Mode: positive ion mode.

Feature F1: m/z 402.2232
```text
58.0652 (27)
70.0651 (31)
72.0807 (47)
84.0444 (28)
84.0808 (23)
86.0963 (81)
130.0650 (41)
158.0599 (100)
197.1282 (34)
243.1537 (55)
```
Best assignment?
Best ion formula, uncertain: C18H32N3O7+. This spectrum alone may not be enough to confirm it. Retention time: 101 s. Collision energy 50.

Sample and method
Organism or sample type: Escherichia coli
Instrument: Thermo Orbitrap Exploris 240
Strain: clinical isolate
Material: culture supernatant
Time: 2 h
Dose: 4x MIC
Dataset: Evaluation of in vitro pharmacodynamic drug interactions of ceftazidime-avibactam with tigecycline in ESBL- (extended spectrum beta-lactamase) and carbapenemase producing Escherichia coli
